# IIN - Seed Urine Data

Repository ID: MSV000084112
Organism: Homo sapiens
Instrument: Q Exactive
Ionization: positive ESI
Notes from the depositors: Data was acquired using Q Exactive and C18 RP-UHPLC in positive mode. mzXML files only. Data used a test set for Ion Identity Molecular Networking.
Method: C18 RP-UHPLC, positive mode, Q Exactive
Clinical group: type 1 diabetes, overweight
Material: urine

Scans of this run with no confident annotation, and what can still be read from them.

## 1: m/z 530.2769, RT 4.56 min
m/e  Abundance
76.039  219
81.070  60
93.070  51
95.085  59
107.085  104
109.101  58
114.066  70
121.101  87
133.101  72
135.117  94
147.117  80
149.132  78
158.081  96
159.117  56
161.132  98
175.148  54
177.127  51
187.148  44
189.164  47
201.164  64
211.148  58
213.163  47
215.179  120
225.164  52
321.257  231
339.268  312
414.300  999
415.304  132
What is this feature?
The ion is C26H44NO8S+.

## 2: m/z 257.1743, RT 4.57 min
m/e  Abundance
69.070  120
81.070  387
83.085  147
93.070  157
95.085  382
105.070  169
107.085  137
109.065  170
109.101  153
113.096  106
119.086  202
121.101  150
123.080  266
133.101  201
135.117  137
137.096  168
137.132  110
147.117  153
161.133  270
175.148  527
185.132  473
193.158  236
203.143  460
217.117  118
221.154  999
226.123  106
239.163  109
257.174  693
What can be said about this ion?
Ion C14H25O4+, likely [M+H]+ of C14H24O4; structure open. Class: Fatty Acyls. Confidence 0.94.
Fragment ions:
  m/z 69.070 C5H9+
  m/z 81.070 C6H9+
  m/z 83.085 C6H11+
  m/z 93.070 C7H9+
  m/z 95.085 C7H11+
  m/z 105.070 C8H9+
  m/z 107.085 C8H11+
  m/z 109.065 C7H9O+
  m/z 109.101 C8H13+
  m/z 113.096 C7H13O+
  m/z 119.086 C9H11+
  m/z 121.101 C9H13+
  m/z 123.080 C8H11O+
  m/z 133.101 C10H13+
  m/z 135.117 C10H15+
  m/z 137.096 C9H13O+
  m/z 137.132 C10H17+
  m/z 147.117 C11H15+
  m/z 161.133 C12H17+ (loss of C2H8O4)
  m/z 175.148 C13H19+ (loss of CH6O4)
  m/z 185.132 C14H17+ (loss of H8O4)
  m/z 193.158 C13H21O+ (loss of CH2O2 + H2O)
  m/z 203.143 C14H19O+ (loss of 3 H2O)
  m/z 221.154 C14H21O2+ (loss of 2 H2O)
  m/z 239.163 C14H23O3+ (loss of H2O)
  m/z 257.174 C14H25O4+ (precursor)

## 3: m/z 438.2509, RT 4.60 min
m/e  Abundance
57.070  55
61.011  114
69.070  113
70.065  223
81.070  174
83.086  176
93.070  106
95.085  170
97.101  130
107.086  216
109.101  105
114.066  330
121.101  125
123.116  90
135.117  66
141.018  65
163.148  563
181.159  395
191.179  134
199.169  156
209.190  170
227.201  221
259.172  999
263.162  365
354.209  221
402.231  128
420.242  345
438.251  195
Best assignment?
Losses from the precursor: 2 H2O to 402.231. Fragments with one fitting formula: 163.148 C12H19+, 141.018 C6H5O4+, 135.117 C10H15+, 123.116 C9H15+, 121.101 C9H13+, 114.066 C4H8N3O+, 109.101 C8H13+, 107.086 C8H11+, 97.101 C7H13+, 95.085 C7H11+, 93.070 C7H9+, 83.086 C6H11+, 81.070 C6H9+, 70.065 C4H8N+, 69.070 C5H9+, 57.070 C4H9+. Often a marker: 70.065 (proline immonium); isomers are possible. Tentative formulas, best first: C20H40NO7S+ (88% of fragment height). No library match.

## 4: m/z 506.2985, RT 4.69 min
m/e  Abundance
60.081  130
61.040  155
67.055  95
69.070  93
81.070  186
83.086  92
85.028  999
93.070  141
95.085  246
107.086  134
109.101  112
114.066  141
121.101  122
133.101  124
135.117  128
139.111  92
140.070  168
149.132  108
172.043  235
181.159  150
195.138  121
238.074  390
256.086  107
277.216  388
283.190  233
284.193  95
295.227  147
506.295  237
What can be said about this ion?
Fragments with one fitting formula: 149.132 C11H17+, 139.111 C9H15O+, 135.117 C10H15+, 133.101 C10H13+, 121.101 C9H13+, 114.066 C4H8N3O+, 109.101 C8H13+, 107.086 C8H11+, 95.085 C7H11+, 93.070 C7H9+, 85.028 C4H5O2+, 83.086 C6H11+, 81.070 C6H9+, 69.070 C5H9+, 67.055 C5H7+, 60.081 C3H10N+. Often a marker: 85.028 (the acylcarnitine marker); isomers are possible. Formula: undetermined. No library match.

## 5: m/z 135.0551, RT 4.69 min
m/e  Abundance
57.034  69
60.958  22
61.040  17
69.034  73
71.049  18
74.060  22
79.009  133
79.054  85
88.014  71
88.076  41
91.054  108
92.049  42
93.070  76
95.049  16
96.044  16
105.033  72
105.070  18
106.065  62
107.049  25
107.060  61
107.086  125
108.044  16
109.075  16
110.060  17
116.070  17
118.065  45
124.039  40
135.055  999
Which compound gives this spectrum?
The ion is C7H7N2O+.

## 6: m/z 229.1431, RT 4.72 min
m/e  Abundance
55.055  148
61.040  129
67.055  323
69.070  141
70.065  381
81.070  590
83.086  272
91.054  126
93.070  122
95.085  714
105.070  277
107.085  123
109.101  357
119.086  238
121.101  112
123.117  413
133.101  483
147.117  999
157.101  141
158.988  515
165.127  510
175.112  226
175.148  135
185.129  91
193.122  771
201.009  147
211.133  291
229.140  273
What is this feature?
Losses from the precursor: H2O to 211.133, 2 H2O to 193.122, CH2O2 + H2O to 165.127, C6H10O4 to 83.086. Fragments with one fitting formula: 165.127 C11H17O+, 123.117 C9H15+, 121.101 C9H13+, 109.101 C8H13+, 107.085 C8H11+, 95.085 C7H11+, 93.070 C7H9+, 83.086 C6H11+, 81.070 C6H9+, 70.065 C4H8N+, 69.070 C5H9+, 67.055 C5H7+, 55.055 C4H7+. Often a marker: 70.065 (proline immonium); isomers are possible. Formula: undetermined. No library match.

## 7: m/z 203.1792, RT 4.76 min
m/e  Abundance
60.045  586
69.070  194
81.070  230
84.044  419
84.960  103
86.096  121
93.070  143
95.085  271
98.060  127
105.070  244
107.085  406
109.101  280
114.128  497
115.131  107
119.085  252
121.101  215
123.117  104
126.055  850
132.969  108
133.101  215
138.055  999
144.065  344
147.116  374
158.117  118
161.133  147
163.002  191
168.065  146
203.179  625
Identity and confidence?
Losses from the precursor: C3H6 to 161.133, C4H8 to 147.116. Fragments with one fitting formula: 161.133 C12H17+, 147.116 C11H15+, 133.101 C10H13+, 123.117 C9H15+, 121.101 C9H13+, 119.085 C9H11+, 109.101 C8H13+, 107.085 C8H11+, 105.070 C8H9+, 95.085 C7H11+, 93.070 C7H9+, 81.070 C6H9+, 69.070 C5H9+. Formula: undetermined. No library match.

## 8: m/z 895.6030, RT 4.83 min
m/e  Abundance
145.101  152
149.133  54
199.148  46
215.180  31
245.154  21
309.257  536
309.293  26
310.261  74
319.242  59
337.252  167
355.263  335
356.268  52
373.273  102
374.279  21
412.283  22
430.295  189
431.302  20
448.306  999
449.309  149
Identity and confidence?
Best ion formula, uncertain: C52H83N2O10+. Class: Steroids and steroid derivatives. Confidence 0.89.
Fragment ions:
  m/z 145.101 C11H13+
  m/z 149.133 C11H17+
  m/z 199.148 C15H19+
  m/z 309.257 C23H33+
  m/z 319.242 C24H31+
  m/z 337.252 C24H33O+
  m/z 355.263 C24H35O2+
  m/z 373.273 C24H37O3+
  m/z 430.295 C26H40NO4+
  m/z 448.306 C26H42NO5+

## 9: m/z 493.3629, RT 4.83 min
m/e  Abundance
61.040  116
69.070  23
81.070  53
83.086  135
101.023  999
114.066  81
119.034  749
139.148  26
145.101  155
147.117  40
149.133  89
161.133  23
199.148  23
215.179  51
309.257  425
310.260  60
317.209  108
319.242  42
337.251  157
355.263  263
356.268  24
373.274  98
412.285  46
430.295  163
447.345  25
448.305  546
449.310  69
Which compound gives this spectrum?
Ion C28H49N2O5+, likely [M+NH4]+ of C28H45NO5; structure open. A better scan would help confirm this. Confidence 0.76.
Fragment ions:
  m/z 81.070 C6H9+
  m/z 83.086 C6H11+
  m/z 101.023 C4H5O3+
  m/z 119.034 C4H7O4+
  m/z 145.101 C11H13+
  m/z 149.133 C11H17+
  m/z 215.179 C16H23+
  m/z 373.274 C24H37O3+
  m/z 412.285 C26H38NO3+ (loss of C2H11NO2)
  m/z 430.295 C26H40NO4+ (loss of C2H9NO)
  m/z 448.305 C26H42NO5+ (loss of C2H7N)

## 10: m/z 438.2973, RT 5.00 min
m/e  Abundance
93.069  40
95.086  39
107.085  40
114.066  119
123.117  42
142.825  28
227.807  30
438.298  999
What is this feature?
The ion is C26H41NNaO3+. Another ion of the same compound would help confirm this.

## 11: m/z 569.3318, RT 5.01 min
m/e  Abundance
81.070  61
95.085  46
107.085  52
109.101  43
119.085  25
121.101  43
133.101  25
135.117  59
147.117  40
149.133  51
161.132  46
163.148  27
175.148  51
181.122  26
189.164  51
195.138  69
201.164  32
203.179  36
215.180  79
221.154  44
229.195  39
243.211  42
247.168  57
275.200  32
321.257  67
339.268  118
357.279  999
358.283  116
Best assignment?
[M+H]+ of C30H48O10; probably CC(CCC(=O)O)C1CCC2C3C(O)CC4CC(OC5OC(C(=O)O)C(O)C(O)C5O)CCC4(C)C3CCC12C or a near isomer. Class: Steroids and steroid derivatives. Confidence 0.86.
Fragment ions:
  m/z 81.070 C6H9+
  m/z 95.085 C7H11+
  m/z 107.085 C8H11+
  m/z 109.101 C8H13+
  m/z 121.101 C9H13+
  m/z 135.117 C10H15+
  m/z 149.133 C11H17+
  m/z 161.132 C12H17+
  m/z 175.148 C13H19+
  m/z 189.164 C14H21+
  m/z 195.138 C12H19O2+
  m/z 215.180 C16H23+
  m/z 221.154 C14H21O2+
  m/z 243.211 C18H27+
  m/z 247.168 C16H23O2+
  m/z 339.268 C24H35O+
  m/z 357.279 C24H37O2+

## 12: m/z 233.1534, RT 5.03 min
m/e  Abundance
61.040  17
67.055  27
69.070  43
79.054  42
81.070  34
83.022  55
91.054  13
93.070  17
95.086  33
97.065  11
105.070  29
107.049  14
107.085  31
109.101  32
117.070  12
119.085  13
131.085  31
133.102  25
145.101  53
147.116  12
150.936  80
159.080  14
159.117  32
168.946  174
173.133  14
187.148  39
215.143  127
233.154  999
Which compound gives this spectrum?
The ion is C15H21O2+. Confidence 0.98.
Fragment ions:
  m/z 67.055 C5H7+
  m/z 69.070 C5H9+
  m/z 79.054 C6H7+
  m/z 81.070 C6H9+
  m/z 91.054 C7H7+
  m/z 93.070 C7H9+
  m/z 95.086 C7H11+
  m/z 97.065 C6H9O+
  m/z 105.070 C8H9+
  m/z 107.049 C7H7O+
  m/z 107.085 C8H11+
  m/z 109.101 C8H13+
  m/z 117.070 C9H9+
  m/z 119.085 C9H11+
  m/z 131.085 C10H11+
  m/z 133.102 C10H13+
  m/z 145.101 C11H13+ (loss of C4H8O2)
  m/z 147.116 C11H15+ (loss of C4H6O2)
  m/z 159.080 C11H11O+ (loss of C4H10O)
  m/z 159.117 C12H15+ (loss of C3H6O2)
  m/z 173.133 C13H17+ (loss of C2H4O2)
  m/z 187.148 C14H19+ (loss of CH2O2)
  m/z 215.143 C15H19O+ (loss of H2O)
  m/z 233.154 C15H21O2+ (precursor)

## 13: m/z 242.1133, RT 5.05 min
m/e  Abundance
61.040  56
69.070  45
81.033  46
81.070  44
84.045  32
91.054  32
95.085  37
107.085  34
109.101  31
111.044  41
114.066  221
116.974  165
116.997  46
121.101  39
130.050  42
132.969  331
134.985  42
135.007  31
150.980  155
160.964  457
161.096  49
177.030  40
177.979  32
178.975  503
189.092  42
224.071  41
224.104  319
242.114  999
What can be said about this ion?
Likely inorganic or metal-containing ion. A better scan would help confirm this. Confidence 0.78.

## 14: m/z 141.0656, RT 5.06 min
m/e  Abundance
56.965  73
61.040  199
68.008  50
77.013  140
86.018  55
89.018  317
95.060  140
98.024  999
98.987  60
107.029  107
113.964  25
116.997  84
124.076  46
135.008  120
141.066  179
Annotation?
Ion C6H9N2O2+, likely [M+H]+ of C6H8N2O2; structure open. Confidence 0.73.
Fragment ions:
  m/z 77.013 C4HN2+ (loss of C2H8O2)
  m/z 95.060 C5H7N2+ (loss of CH2O2)
  m/z 98.024 C4H4NO2+ (loss of C2H5N)
  m/z 141.066 C6H9N2O2+ (precursor)

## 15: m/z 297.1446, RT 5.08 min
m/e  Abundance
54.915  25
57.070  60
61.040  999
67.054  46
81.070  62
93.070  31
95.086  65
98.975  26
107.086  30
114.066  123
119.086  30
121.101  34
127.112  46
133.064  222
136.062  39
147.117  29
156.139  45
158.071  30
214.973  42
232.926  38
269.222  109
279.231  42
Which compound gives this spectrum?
Fragments with one fitting formula: 114.066 C4H8N3O+, 95.086 C7H11+, 81.070 C6H9+, 57.070 C4H9+. Tentative formulas, best first: C14H21N2O5+ (69% of fragment height). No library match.

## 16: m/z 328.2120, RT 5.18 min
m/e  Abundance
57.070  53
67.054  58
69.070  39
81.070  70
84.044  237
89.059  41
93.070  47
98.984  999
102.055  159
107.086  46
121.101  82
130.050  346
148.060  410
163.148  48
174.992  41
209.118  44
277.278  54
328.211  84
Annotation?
The ion is C17H30NO5+. Class: Carboxylic acids and derivatives. Confidence 0.99.
Fragment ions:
  m/z 57.070 C4H9+
  m/z 67.054 C5H7+
  m/z 81.070 C6H9+
  m/z 84.044 C4H6NO+
  m/z 93.070 C7H9+
  m/z 102.055 C4H8NO2+
  m/z 107.086 C8H11+
  m/z 121.101 C9H13+
  m/z 130.050 C5H8NO3+
  m/z 148.060 C5H10NO4+
  m/z 163.148 C12H19+
  m/z 328.211 C17H30NO5+ (precursor)

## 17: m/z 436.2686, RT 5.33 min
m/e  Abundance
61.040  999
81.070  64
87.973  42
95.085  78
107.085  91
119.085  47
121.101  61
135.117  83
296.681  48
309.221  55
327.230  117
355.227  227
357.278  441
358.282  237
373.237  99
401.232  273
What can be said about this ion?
Losses from the precursor: H2O + NH3 to 401.232. Fragments with one fitting formula: 135.117 C10H15+, 121.101 C9H13+, 107.085 C8H11+, 95.085 C7H11+, 81.070 C6H9+. Formula: undetermined. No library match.

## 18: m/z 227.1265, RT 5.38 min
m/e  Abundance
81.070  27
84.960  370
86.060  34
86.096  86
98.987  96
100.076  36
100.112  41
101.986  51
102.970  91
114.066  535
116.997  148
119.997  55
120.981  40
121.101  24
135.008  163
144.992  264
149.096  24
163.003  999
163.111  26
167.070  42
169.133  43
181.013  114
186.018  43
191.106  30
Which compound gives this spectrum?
Best ion formula, uncertain: C12H19O4+. The call may need more than this one scan. Much of the strong signal is not assigned to this ion.

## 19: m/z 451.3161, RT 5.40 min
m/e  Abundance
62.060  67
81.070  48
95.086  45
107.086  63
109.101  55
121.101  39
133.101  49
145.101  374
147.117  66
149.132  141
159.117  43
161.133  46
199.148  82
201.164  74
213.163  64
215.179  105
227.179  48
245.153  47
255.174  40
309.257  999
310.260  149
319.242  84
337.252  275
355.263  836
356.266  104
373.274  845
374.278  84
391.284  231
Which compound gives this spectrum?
Tentative formulas, best first: C25H43N2O5+ (100% of fragment height). Assuming C25H43N2O5+: fragment formulas: 391.284 C24H39O4+, 373.274 C24H37O3+, 355.263 C24H35O2+, 337.252 C24H33O+, 319.242 C24H31+, 309.257 C23H33+, 245.153 C16H21O2+, 227.179 C17H23+, 215.179 C16H23+, 213.163 C16H21+, 201.164 C15H21+, 199.148 C15H19+, 161.133 C12H17+, 159.117 C12H15+, 149.132 C11H17+, 147.117 C11H15+, 145.101 C11H13+, 133.101 C10H13+, 109.101 C8H13+, 107.086 C8H11+, 95.086 C7H11+, 81.070 C6H9+, 62.060 C2H8NO+. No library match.
